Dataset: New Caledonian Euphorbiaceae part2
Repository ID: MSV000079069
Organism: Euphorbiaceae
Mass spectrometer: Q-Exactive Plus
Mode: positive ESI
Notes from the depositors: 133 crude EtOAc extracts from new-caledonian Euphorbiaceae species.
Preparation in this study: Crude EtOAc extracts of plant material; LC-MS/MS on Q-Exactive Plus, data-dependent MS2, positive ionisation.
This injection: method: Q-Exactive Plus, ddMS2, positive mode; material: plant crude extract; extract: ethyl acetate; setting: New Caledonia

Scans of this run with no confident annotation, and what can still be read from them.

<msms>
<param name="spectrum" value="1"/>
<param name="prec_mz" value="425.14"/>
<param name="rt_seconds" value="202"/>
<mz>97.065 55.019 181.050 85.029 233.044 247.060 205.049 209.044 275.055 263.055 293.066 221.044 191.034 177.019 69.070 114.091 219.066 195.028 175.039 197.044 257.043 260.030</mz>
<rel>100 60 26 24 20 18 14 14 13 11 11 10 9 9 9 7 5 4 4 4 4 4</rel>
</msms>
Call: By mass alone: 114.091 C6H12NO+, 97.065 C6H9O+, 85.029 C4H5O2+, 69.070 C5H9+.

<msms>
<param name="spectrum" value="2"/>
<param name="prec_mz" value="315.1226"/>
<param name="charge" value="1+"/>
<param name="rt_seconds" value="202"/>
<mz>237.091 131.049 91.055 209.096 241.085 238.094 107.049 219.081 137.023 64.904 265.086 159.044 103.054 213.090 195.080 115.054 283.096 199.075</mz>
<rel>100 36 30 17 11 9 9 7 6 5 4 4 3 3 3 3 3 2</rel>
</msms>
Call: By mass alone: 107.049 C7H7O+, 91.055 C7H7+. Often a marker: 91.055 (benzyl or tropylium); isomers are possible.

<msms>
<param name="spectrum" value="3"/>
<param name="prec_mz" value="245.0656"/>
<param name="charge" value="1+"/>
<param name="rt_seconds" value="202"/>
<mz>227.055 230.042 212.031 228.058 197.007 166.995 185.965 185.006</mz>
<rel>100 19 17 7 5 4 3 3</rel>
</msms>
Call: No confident match or formula.

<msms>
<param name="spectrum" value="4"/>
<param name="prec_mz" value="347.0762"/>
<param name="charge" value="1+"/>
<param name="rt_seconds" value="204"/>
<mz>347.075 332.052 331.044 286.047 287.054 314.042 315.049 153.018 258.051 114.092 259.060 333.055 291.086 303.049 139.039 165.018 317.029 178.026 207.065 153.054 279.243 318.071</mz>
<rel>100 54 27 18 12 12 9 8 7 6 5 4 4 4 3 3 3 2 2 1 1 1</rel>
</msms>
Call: By mass alone: 165.018 C8H5O4+, 139.039 C7H7O3+, 114.092 C6H12NO+.

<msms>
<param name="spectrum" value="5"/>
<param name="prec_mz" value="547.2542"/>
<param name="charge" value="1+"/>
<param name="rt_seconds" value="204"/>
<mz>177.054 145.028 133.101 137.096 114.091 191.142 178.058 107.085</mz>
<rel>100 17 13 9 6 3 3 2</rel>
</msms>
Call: By mass alone: 137.096 C9H13O+, 133.101 C10H13+, 114.091 C6H12NO+.

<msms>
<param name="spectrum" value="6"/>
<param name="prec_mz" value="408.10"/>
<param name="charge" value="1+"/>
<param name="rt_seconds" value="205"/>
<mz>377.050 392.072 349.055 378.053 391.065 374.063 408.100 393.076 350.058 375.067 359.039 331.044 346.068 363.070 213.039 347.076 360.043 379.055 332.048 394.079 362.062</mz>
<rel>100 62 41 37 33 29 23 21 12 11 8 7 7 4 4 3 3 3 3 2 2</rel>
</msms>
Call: Likely formula C19H18O10 ([M+H]+, ion C19H19O10+). The selected precursor is its M+1 isotope peak.

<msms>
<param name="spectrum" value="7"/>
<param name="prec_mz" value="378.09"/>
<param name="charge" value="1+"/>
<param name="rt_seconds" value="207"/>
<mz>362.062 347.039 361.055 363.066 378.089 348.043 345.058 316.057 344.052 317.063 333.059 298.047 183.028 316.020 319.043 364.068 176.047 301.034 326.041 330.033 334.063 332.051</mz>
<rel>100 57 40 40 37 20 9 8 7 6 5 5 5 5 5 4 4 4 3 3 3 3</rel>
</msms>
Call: Composition C18H17O9+; not identified further. The selected precursor is its M+1 isotope peak.

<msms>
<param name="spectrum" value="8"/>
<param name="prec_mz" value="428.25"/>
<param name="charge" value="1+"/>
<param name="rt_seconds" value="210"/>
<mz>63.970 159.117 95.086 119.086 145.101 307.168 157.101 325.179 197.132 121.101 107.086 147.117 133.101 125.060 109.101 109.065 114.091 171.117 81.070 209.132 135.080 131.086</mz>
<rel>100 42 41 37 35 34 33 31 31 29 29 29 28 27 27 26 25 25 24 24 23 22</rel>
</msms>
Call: By mass alone: 171.117 C13H15+, 159.117 C12H15+, 157.101 C12H13+, 147.117 C11H15+, 145.101 C11H13+, 133.101 C10H13+, 131.086 C10H11+, 125.060 C7H9O2+, 119.086 C9H11+, 114.091 C6H12NO+, 109.101 C8H13+, 109.065 C7H9O+, 107.086 C8H11+, 95.086 C7H11+, 81.070 C6H9+.

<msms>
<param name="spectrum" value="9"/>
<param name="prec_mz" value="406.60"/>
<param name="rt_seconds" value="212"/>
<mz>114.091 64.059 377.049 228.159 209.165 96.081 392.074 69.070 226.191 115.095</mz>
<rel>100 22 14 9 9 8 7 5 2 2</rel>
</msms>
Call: By mass alone: 114.091 C6H12NO+, 96.081 C6H10N+, 69.070 C5H9+.

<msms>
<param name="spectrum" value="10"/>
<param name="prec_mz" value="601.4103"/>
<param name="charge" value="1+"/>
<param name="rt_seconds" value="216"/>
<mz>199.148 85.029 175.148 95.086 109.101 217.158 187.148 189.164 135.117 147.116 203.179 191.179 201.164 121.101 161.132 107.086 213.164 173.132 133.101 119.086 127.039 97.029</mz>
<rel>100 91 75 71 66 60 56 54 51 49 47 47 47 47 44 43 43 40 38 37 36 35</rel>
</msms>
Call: By mass alone: 173.132 C13H17+, 161.132 C12H17+, 135.117 C10H15+, 133.101 C10H13+, 127.039 C6H7O3+, 119.086 C9H11+, 109.101 C8H13+, 107.086 C8H11+, 97.029 C5H5O2+, 95.086 C7H11+, 85.029 C4H5O2+.

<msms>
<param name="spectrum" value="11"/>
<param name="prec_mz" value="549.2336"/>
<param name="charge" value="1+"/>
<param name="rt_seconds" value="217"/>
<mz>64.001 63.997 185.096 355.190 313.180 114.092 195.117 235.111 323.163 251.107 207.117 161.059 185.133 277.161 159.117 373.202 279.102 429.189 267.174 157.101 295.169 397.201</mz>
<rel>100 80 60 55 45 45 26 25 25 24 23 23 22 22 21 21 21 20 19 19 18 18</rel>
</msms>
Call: By mass alone: 159.117 C12H15+, 157.101 C12H13+, 114.092 C6H12NO+.

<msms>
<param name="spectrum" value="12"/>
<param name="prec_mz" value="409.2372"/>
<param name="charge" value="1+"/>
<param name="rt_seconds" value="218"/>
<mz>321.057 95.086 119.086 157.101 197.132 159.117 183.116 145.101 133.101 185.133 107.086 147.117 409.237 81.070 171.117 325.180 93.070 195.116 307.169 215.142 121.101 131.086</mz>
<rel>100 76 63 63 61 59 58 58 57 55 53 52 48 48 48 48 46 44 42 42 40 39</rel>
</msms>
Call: By mass alone: 171.117 C13H15+, 159.117 C12H15+, 147.117 C11H15+, 145.101 C11H13+, 133.101 C10H13+, 131.086 C10H11+, 119.086 C9H11+, 107.086 C8H11+, 95.086 C7H11+, 93.070 C7H9+, 81.070 C6H9+.

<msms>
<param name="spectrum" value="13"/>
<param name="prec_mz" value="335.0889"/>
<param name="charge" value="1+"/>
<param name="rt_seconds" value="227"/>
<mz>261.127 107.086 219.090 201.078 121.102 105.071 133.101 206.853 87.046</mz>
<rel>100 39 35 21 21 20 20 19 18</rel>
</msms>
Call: By mass alone: 133.101 C10H13+, 107.086 C8H11+, 105.071 C8H9+.

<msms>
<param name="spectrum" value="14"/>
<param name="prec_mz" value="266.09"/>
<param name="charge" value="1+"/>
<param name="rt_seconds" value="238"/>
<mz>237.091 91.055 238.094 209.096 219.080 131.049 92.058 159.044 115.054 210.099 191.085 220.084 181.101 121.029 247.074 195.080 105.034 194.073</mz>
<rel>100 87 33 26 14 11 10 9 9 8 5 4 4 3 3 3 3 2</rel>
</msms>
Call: Ion formula probably C17H13O3+. The selected precursor is its M+1 isotope peak.

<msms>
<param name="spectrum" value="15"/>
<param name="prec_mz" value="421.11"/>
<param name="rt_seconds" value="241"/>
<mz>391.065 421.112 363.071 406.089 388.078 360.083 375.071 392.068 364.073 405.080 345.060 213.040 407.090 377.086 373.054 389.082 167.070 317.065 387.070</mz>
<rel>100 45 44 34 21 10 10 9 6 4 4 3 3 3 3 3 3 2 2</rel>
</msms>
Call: Not annotated.
